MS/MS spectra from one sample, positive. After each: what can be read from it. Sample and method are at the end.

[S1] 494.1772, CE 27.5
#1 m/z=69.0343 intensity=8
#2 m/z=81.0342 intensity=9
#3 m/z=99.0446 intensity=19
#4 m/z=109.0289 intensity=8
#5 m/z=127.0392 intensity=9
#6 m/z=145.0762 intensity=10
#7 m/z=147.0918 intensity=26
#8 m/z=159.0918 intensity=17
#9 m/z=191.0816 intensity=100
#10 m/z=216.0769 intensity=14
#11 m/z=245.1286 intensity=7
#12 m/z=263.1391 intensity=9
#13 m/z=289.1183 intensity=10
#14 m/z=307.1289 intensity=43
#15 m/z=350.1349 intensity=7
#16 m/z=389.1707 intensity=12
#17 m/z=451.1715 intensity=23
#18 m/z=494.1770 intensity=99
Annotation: Reads as calcium adduct ion (CaC16H35N2O11Na+).

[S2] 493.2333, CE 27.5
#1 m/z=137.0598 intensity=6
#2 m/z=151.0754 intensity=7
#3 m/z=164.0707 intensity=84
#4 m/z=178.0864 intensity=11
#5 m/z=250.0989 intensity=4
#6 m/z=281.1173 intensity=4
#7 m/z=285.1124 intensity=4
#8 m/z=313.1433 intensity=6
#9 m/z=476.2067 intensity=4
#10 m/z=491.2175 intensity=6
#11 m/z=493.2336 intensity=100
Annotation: Tentative composition C28H33N2O6+.
Peak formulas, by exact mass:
  493.2336: C28H33N2O6+ (precursor)
  476.2067: C28H30NO6+ (NH3 lost)
  313.1433: C19H21O4+
  285.1124: C17H17O4+
  281.1173: C18H17O3+
  178.0864: C10H12NO2+
  164.0707: C9H10NO2+
  151.0754: C9H11O2+
  137.0598: C8H9O2+

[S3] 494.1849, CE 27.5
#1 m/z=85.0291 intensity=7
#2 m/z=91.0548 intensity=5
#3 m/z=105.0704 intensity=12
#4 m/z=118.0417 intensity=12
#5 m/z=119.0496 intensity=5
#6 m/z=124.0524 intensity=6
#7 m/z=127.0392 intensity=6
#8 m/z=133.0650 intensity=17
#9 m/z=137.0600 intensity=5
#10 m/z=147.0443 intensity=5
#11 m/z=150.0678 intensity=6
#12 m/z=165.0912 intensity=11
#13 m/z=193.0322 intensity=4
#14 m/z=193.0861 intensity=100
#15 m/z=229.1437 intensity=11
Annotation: Formula candidates: C24H32NO8S+ (100% of fragment height); C20H32NO13+ (97% of fragment height). Under C24H32NO8S+: fragment formulas: 229.1437 C12H21O4+, 193.0861 C11H13O3+, 193.0322 C10H9O2S+, 165.0912 C10H13O2+, 147.0443 C9H7O2+, 137.0600 C8H9O2+, 133.0650 C9H9O+, 127.0392 C6H7O3+, 119.0496 C8H7O+, 105.0704 C8H9+, 91.0548 C7H7+, 85.0291 C4H5O2+. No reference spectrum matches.

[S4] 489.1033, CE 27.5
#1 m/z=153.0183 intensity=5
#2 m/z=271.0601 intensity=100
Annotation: Tentative composition C23H21O12+.
Peak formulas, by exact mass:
  271.0601: C15H11O5+
  153.0183: C7H5O4+

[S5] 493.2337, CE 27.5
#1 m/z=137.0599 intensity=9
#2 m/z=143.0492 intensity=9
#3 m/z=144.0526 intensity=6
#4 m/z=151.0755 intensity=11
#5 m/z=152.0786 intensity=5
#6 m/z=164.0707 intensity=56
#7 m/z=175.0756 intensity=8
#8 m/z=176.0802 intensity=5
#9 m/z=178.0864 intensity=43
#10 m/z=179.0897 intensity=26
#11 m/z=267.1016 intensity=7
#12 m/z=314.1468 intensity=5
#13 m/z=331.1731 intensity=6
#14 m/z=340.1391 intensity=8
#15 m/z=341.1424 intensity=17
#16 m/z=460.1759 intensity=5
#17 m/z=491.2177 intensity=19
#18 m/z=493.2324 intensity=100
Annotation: Tentative composition C28H33N2O6+.
Peak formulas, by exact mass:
  493.2324: C28H33N2O6+ (precursor)
  341.1424: C23H19NO2+•
  267.1016: C17H15O3+
  178.0864: C10H12NO2+
  175.0756: C11H11O2+
  164.0707: C9H10NO2+
  151.0755: C9H11O2+
  143.0492: C10H7O+
  137.0599: C8H9O2+

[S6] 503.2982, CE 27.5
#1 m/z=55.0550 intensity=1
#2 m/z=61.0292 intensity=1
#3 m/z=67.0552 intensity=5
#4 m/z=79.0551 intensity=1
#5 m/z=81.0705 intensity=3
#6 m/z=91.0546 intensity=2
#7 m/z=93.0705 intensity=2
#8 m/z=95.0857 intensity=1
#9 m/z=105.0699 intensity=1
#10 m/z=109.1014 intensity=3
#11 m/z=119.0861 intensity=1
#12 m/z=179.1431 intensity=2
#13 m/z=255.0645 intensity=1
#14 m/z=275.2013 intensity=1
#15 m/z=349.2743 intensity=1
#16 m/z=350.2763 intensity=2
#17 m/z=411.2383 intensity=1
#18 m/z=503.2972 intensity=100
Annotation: Small ions: 119.0861 C9H11+, 109.1014 C8H13+, 105.0699 C8H9+, 95.0857 C7H11+, 93.0705 C7H9+, 91.0546 C7H7+, 81.0705 C6H9+. Commonly read as 91.0546 (benzyl or tropylium), though other structures fit. Formula: undetermined. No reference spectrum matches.

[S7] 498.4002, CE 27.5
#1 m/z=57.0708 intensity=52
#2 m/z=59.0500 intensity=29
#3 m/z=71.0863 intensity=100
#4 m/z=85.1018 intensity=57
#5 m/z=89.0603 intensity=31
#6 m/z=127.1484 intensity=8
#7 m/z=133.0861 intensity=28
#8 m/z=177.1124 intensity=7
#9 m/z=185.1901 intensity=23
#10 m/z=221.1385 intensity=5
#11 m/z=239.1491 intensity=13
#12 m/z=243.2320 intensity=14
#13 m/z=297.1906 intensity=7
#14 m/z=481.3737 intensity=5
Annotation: Tentatively CCCCCCCCCCCOCCOCCOCCOCCOCCOCCOCCO or a related isomer (C25H52O8, [M+NH4]+). Class: Organooxygen compounds.
Chance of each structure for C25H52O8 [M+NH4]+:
  CCCCCCCCCCOCC(C)OCCOCCOCCOCCOCCOCCO, p=0.30
  CCCCCCCCCCCOCCOCCOCCOCCOCCOCCOCCO, p=0.12
  not listed, p=0.58
Peak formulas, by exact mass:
  481.3737: C25H53O8+ (NH3 lost)
  297.1906: C13H29O7+
  243.2320: C15H31O2+
  239.1491: C10H23O6+
  221.1385: C10H21O5+
  185.1901: C12H25O+
  177.1124: C8H17O4+
  133.0861: C6H13O3+
  127.1484: C9H19+
  89.0603: C4H9O2+
  85.1018: C6H13+
  71.0863: C5H11+
  59.0500: C3H7O+
  57.0708: C4H9+

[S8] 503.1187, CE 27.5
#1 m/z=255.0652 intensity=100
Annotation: Tentative composition C24H23O12+.
Chance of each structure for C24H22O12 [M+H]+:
  O=C(O)CC(=O)OCC1OC(Oc2cc(O)c3c(=O)c(-c4ccccc4)coc3c2)C(O)C(O)C1O, p=0.13
  O=C(O)CC(=O)OC1C(Oc2ccc3c(=O)c(-c4ccc(O)cc4)coc3c2)OC(CO)C(O)C1O, p=0.08
  O=C(O)CC(=O)Oc1ccc(-c2coc3cc(OC4OC(CO)C(O)C(O)C4O)ccc3c2=O)cc1, p=0.07
  Malonyldaidzin, O=C(O)CC(=O)OCC1OC(Oc2ccc3c(=O)c(-c4ccc(O)cc4)coc3c2)C(O)C(O)C1O, p=0.04
  not listed, p=0.68
Peak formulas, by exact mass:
  255.0652: C15H11O4+

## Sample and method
Organism listed for the study: Erythrina variegata
Mass spectrometer: Q Exactive
Dataset: Reference metabolome of Erythrina variegata, several tissues, redundant spectra removed
